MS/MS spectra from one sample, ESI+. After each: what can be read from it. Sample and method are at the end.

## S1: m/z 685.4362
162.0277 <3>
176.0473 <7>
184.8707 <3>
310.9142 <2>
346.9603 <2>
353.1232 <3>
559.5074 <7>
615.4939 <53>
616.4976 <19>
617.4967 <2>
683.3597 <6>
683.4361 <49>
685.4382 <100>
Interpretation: Best ion formula, uncertain: C42H63NaO4P+. This ion alone may not settle the call. Retention 8.7 min.

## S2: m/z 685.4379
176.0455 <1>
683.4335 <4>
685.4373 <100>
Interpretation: Ion formula C42H63NaO4P+; adduct and structure open. This ion alone may not settle the call. Retention 8.5 min.

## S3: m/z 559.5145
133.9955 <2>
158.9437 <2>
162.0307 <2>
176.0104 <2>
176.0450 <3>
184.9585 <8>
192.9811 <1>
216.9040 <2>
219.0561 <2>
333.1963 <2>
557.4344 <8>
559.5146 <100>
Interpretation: Likely inorganic or metal-containing ion. A better scan would help confirm this. (p = 0.69). Retention 8.6 min.

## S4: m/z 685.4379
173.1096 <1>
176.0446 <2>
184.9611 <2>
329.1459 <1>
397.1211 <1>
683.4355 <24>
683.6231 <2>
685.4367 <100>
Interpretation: Best ion formula, uncertain: C42H63NaO4P+. This ion alone may not settle the call. Retention 8.4 min.

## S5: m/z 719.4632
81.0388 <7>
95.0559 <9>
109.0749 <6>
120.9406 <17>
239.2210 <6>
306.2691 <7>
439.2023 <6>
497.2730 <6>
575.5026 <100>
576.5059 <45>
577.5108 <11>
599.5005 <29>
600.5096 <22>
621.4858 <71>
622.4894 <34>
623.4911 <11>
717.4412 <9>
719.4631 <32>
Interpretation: C39H69NaO8P+; most likely C39H69O8P as [M+Na]+. No structure assigned. A better scan would help confirm this. (p = 0.84). Retention 7.6 min.
Peaks: 719.4631 = C39H69NaO8P+ (precursor); 621.4858 = C39H66NaO4+ loss of H3PO4; 599.5005 = C37H68NaO4+

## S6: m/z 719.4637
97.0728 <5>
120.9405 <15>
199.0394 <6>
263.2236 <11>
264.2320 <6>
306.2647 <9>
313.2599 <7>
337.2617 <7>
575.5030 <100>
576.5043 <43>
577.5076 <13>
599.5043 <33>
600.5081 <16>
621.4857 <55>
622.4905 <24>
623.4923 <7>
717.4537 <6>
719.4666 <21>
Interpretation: C39H69NaO8P+; most likely C39H69O8P as [M+Na]+. No structure assigned. Likely class: Glycerophospholipids. A better scan would help confirm this. (p = 0.84). Retention 7.6 min.
Peaks: 719.4666 = C39H69NaO8P+ (precursor); 621.4857 = C39H66NaO4+ loss of H3PO4; 199.0394 = C12H7O3+

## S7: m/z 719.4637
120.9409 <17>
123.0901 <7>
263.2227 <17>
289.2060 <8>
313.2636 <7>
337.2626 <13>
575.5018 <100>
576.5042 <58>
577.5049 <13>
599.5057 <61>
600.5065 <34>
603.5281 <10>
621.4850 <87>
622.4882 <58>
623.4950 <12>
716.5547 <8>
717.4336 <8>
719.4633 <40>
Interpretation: Best ion formula, uncertain: C39H69NaO8P+. A better scan would help confirm this. Retention 7.7 min.

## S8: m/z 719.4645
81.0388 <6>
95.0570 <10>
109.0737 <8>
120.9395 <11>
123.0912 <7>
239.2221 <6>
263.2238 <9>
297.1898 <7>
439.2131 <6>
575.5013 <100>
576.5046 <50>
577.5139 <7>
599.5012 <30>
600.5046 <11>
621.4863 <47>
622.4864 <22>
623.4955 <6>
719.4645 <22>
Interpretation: Best ion formula, uncertain: C39H69NaO8P+. A better scan would help confirm this. Retention 7.5 min.

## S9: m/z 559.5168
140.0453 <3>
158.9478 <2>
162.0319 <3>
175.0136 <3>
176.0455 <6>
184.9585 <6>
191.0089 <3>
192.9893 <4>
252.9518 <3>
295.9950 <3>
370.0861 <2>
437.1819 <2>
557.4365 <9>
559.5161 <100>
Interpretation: Likely inorganic or metal-containing ion. A better scan would help confirm this. (p = 0.78). Retention 8.6 min.

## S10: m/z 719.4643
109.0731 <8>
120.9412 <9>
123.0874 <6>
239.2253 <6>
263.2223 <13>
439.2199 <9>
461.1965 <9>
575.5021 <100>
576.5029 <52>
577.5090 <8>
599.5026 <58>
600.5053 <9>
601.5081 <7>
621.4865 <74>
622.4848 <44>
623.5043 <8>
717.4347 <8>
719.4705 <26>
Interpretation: Best ion formula, uncertain: C39H69NaO8P+. Likely class: Glycerophospholipids. A better scan would help confirm this. (p = 0.88). Retention 7.7 min.
Peaks: 719.4705 = C39H69NaO8P+ (precursor); 623.5043 = C39H68NaO4+ loss of HO4P; 621.4865 = C39H66NaO4+ loss of H3PO4; 599.5026 = C37H68NaO4+; 439.2199 = C21H37NaO6P+; 263.2223 = C14H31O4+

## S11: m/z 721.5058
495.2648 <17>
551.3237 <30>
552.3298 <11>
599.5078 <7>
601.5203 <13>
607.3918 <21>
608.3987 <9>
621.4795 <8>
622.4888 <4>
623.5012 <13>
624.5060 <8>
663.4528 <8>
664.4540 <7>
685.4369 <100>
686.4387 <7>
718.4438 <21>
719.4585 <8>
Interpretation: Best ion formula, uncertain: C44H70N2O4P+. This ion alone may not settle the call. Some main peaks are unassigned, so the spectrum may be mixed. Retention 8.5 min.

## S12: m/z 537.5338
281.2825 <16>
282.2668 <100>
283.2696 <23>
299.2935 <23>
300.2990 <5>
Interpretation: Ranked ion formulas (unconfirmed): C34H69N2O2+ 0.18. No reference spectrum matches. Retention 8.7 min.

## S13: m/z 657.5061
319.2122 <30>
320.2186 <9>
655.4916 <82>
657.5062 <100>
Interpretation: Ranked ion formulas (unconfirmed): C36H69N2O8+ 0.58. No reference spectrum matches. Retention 7.5 min.

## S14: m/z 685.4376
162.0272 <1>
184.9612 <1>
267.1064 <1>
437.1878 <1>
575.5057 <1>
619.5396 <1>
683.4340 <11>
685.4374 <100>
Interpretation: Ion formula C42H63NaO4P+; adduct and structure open. This ion alone may not settle the call. Retention 8.4 min.

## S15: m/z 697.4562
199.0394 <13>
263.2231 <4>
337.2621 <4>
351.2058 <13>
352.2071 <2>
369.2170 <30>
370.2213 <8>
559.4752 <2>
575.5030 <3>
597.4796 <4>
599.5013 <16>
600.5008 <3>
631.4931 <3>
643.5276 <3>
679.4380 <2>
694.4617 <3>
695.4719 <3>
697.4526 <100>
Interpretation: No formula scored well. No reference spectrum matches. Retention 7.5 min.

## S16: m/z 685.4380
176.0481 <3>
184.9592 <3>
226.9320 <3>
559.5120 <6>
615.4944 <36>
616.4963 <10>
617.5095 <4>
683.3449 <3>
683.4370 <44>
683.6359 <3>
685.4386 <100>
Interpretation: Best ion formula, uncertain: C42H63NaO4P+. This ion alone may not settle the call. Retention 8.7 min.

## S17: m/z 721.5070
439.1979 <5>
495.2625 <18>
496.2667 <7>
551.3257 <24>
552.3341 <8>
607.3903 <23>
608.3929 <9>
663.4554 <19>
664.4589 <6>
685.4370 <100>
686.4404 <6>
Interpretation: Best ion formula, uncertain: C44H70N2O4P+. This ion alone may not settle the call. Some main peaks are unassigned, so the spectrum may be mixed. Retention 8.5 min.

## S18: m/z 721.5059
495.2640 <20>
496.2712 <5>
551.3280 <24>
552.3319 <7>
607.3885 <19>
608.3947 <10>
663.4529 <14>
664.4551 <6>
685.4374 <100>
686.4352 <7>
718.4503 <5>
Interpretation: Best ion formula, uncertain: C44H70N2O4P+. This ion alone may not settle the call. Some main peaks are unassigned, so the spectrum may be mixed. Retention 8.5 min.

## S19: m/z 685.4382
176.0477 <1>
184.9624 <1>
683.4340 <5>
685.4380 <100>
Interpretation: Ion formula C42H63NaO4P+; adduct and structure open. This ion alone may not settle the call. Retention 8.4 min.

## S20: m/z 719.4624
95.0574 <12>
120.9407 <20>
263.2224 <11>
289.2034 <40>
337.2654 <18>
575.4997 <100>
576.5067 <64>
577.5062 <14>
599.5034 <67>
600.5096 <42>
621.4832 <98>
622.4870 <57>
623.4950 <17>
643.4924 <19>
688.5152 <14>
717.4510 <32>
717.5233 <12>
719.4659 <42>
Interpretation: Best ion formula, uncertain: C39H69NaO8P+. A better scan would help confirm this. Retention 7.8 min.

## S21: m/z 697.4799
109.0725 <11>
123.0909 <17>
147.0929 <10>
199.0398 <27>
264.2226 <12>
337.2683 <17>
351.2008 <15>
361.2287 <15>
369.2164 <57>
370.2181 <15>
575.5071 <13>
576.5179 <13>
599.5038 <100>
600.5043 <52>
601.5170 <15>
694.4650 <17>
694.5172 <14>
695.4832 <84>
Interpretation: Ion formula C39H70O8P+; adduct and structure open. A better scan would help confirm this. Retention 7.5 min.

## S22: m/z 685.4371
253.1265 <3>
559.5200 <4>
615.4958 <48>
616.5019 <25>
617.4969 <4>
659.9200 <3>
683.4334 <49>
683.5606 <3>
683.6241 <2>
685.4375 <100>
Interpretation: Best ion formula, uncertain: C42H63NaO4P+. This ion alone may not settle the call. Some main peaks are unassigned, so the spectrum may be mixed. Retention 8.8 min.

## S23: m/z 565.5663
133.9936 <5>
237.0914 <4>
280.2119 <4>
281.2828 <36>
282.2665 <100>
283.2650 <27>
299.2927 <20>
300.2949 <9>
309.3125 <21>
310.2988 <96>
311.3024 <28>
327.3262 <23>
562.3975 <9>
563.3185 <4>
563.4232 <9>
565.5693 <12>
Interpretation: Ranked ion formulas (unconfirmed): C36H73N2O2+ 0.21. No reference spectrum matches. Retention 7.5 min.

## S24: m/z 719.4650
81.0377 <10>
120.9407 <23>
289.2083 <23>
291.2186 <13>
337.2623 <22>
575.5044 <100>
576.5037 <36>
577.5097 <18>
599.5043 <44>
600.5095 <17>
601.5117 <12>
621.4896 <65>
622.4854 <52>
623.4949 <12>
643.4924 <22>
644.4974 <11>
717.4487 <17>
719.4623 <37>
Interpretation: Best ion formula, uncertain: C39H69NaO8P+. A better scan would help confirm this. Retention 7.7 min.

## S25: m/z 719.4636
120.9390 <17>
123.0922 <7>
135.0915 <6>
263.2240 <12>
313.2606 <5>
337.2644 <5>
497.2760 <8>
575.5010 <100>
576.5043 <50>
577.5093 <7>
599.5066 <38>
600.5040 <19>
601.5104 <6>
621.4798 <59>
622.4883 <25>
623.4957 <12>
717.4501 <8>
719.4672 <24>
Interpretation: Best ion formula, uncertain: C39H69NaO8P+. A better scan would help confirm this. Retention 7.6 min.

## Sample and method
Organism: Ramaria cystidiophora var. citronella
MS platform: impact HD
Extract: methanol
Setting: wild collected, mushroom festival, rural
Material: mushroom fruiting body tissue
Study: Mount Pisgah Mushrooms 2019 Samples
Keywords: Mushrooms, Mount Pisgah
